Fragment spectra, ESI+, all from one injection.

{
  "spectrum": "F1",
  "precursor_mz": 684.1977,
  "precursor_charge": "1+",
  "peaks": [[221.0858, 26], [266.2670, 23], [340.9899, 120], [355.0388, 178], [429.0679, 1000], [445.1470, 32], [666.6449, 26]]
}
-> Likely siloxane background ion. This scan alone may not settle the call. Estimated probability 0.93. RT = 3166 s

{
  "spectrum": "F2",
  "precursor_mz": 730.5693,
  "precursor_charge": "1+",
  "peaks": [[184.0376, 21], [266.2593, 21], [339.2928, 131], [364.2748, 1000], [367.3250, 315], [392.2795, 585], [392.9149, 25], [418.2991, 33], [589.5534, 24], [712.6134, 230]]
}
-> Tentative composition C41H81NO7P+. This scan alone may not settle the call. Estimated probability 0.82. RT = 3169 s

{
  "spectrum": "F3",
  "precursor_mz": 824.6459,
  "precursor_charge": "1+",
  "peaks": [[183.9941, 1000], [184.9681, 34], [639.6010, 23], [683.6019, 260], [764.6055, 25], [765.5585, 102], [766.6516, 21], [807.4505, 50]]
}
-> Tentative composition C48H91NO7P+. This scan alone may not settle the call. Estimated probability 0.80. RT = 3169 s

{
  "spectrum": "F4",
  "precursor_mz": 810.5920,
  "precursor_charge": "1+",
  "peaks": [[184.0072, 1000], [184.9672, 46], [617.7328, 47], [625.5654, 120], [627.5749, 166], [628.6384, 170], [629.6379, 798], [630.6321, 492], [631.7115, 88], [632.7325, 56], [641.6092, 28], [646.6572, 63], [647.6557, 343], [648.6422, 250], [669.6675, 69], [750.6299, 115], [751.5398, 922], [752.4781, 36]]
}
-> Tentative composition C46H85NO8P+. This scan alone may not settle the call. RT = 3177 s

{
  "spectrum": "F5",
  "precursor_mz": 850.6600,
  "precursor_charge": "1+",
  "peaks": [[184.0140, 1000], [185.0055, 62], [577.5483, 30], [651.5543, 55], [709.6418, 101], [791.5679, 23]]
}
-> A weak lead: PC 42:3, C50H94NO8P, [M+H-H2O]+. This scan alone may not settle the call. Estimated probability 0.60. RT = 3178 s.
Assigned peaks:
- m/z 709.6418 C48H85O3+
- m/z 184.0140 C7H7NO3P+

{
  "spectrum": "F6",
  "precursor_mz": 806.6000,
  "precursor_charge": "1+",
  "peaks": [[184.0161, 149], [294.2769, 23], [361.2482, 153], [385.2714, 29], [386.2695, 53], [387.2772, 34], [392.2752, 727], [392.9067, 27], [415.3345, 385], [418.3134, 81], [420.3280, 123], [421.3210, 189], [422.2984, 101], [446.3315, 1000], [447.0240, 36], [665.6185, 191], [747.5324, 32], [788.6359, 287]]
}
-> Tentative composition C47H85NO7P+. Estimated probability 0.58. RT = 3181 s.
Assigned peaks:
- m/z 665.6185 C46H81O2+
- m/z 422.2984 C21H45NO5P+
- m/z 415.3345 C31H43+
- m/z 392.2752 C23H38NO4+
- m/z 361.2482 C19H38O4P+

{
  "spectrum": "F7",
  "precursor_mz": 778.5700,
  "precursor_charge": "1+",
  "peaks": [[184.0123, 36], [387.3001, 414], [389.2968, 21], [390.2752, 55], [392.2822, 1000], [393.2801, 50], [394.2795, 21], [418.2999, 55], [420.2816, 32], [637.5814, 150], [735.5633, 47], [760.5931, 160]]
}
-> Tentative composition C45H81NO7P+. Estimated probability 0.65. RT = 3182 s.
Assigned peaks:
- m/z 735.5633 C44H80O6P+ (HNCO lost)
- m/z 387.3001 C22H44O3P+

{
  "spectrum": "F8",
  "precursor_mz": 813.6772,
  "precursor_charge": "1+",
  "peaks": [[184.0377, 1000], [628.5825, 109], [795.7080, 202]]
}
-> Tentative composition C47H94N2O6P+. This scan alone may not settle the call. Estimated probability 0.69. RT = 3186 s.
Assigned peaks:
- m/z 184.0377 C11H6NO2+

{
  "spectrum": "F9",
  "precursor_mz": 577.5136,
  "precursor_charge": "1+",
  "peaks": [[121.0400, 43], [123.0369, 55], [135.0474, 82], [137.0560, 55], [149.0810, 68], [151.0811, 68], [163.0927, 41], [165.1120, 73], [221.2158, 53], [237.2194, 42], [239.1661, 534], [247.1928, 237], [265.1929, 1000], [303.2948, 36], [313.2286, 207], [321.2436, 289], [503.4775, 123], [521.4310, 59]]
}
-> Tentative composition C37H69O4+. This scan alone may not settle the call. RT = 3189 s

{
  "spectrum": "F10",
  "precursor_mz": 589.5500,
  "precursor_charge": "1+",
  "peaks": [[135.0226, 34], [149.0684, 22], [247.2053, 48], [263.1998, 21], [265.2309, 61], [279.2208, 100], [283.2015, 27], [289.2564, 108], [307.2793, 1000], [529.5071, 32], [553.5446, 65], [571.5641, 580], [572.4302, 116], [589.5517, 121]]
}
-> Ion formula C39H73O3+; adduct and structure open. This scan alone may not settle the call. Some main peaks are unassigned, so the spectrum may be mixed. RT = 3190 s

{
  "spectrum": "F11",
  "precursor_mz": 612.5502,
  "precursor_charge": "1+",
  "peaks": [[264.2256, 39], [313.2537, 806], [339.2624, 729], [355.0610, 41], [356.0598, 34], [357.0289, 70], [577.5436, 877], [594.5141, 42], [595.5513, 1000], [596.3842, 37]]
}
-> Ion formula C37H74NO5+; adduct and structure open. This scan alone may not settle the call. RT = 3197 s

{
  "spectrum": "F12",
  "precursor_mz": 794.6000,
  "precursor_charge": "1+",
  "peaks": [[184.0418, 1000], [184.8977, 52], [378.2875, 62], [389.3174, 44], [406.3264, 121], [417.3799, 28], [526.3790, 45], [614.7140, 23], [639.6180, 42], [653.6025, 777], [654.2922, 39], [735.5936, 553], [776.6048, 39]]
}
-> Tentative composition C46H85NO7P+. RT = 3198 s

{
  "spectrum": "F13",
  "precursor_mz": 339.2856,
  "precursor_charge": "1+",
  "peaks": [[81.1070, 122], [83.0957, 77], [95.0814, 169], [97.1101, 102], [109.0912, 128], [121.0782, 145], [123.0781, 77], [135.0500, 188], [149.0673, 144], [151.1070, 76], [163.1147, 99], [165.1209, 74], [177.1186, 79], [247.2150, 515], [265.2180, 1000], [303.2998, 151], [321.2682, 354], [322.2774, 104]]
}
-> Tentative composition C21H39O3+. This scan alone may not settle the call. Some main peaks are unassigned, so the spectrum may be mixed. RT = 3199 s

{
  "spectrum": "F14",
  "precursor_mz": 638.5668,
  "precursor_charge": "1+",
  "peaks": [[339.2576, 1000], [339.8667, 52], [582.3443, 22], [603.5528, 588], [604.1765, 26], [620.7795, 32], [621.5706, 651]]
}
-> Tentative composition C39H76NO5+. This scan alone may not settle the call. RT = 3210 s

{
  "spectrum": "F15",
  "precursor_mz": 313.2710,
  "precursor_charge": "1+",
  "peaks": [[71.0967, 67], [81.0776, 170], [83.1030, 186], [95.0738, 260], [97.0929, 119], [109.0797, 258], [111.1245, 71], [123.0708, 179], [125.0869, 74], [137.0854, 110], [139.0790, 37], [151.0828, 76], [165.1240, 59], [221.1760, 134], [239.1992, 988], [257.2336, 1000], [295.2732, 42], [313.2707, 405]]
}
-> Tentative composition C19H37O3+. This scan alone may not settle the call. Some main peaks are unassigned, so the spectrum may be mixed. RT = 3211 s

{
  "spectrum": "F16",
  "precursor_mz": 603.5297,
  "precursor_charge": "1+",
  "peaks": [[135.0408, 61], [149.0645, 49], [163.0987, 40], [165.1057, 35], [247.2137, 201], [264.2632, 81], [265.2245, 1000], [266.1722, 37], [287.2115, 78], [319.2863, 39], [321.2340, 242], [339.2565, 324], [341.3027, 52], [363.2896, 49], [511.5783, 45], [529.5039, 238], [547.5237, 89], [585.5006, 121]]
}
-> Tentative composition C39H71O4+. Some main peaks are unassigned, so the spectrum may be mixed. RT = 3214 s

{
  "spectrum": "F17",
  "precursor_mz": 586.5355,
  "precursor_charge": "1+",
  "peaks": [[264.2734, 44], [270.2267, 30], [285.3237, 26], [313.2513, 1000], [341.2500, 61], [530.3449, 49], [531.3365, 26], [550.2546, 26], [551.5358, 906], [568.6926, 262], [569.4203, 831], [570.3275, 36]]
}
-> Tentative composition C35H72NO5+. Some main peaks are unassigned, so the spectrum may be mixed. RT = 3221 s

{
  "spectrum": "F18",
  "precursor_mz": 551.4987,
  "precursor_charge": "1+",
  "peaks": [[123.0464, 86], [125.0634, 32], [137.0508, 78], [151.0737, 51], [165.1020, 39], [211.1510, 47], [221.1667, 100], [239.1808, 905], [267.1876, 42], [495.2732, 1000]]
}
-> Ion formula C35H67O4+; adduct and structure open. This scan alone may not settle the call. RT = 3222 s

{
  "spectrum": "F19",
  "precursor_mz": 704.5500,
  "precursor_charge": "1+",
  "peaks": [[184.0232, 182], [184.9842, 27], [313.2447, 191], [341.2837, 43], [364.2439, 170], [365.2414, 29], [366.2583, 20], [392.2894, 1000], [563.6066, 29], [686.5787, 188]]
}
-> Ion C39H79NO7P+, likely [M+H]+ of C39H78NO7P; structure open. This scan alone may not settle the call. Estimated probability 0.73. RT = 3226 s.
Assigned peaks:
- m/z 392.2894 C20H43NO4P+

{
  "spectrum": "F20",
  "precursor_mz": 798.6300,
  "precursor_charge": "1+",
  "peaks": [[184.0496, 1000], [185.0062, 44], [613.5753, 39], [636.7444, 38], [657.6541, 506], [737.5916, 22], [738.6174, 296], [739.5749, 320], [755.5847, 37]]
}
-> Tentative composition C46H89NO7P+. This scan alone may not settle the call. RT = 3228 s

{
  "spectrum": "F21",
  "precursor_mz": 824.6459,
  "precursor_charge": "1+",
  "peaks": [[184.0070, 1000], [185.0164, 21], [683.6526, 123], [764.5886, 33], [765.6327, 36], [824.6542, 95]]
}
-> Tentative composition C48H91NO7P+. This scan alone may not settle the call. RT = 3231 s

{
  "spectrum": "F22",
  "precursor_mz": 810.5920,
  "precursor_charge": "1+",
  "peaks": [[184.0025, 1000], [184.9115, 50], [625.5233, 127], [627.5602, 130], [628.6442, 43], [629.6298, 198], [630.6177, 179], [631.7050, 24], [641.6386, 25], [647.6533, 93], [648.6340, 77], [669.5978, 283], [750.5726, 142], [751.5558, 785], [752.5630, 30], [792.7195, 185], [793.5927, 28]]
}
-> A weak lead: PC 38:4, C46H84NO8P, [M+H]+. This scan alone may not settle the call. Estimated probability 0.57. RT = 3239 s.
Assigned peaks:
- m/z 751.5558 C44H80O7P+ (C2H5NO lost)
- m/z 750.5726 C44H81NO6P+ (C2H4O2 lost)

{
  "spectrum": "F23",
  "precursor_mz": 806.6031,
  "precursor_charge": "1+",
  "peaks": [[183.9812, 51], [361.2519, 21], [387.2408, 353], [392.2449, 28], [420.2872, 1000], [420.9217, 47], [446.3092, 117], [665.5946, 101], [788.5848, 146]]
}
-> Tentative composition C47H85NO7P+. This scan alone may not settle the call. Estimated probability 0.80. RT = 3242 s.
Assigned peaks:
- m/z 665.5946 C42H82O3P+
- m/z 420.2872 C28H38NO2+

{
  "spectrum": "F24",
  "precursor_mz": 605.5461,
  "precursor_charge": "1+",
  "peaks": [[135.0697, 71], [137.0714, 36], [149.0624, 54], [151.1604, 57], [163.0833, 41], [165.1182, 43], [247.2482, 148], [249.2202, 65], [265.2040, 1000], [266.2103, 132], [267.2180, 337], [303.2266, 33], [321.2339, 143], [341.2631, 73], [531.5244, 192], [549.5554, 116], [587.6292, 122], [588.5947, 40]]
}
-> Tentative composition C39H73O4+. This scan alone may not settle the call. RT = 3244 s

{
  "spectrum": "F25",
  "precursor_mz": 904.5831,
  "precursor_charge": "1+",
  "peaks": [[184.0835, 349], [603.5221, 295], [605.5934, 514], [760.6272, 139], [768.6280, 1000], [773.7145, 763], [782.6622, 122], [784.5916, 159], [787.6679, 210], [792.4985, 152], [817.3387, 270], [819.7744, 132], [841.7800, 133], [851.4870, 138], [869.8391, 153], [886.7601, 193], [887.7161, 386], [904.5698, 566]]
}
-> Tentative composition C47H87NO13P+. Some main peaks are unassigned, so the spectrum may be mixed. RT = 3253 s

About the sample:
Species: Homo sapiens
MS platform: LTQ Orbitrap Velos
Study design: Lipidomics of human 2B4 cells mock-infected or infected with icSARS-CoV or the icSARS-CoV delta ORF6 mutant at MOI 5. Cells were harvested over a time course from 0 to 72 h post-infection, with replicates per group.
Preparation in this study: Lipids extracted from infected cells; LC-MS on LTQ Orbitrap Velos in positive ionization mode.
Dose: MOI 5
Method: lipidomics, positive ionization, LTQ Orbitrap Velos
Material: cells
Strain: 2B4
Time: 24 h post-infection
Treatment: icSARS-CoV delta ORF6 mutant infection
Dataset: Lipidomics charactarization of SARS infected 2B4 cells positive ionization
Tags: proteomics
MassIVE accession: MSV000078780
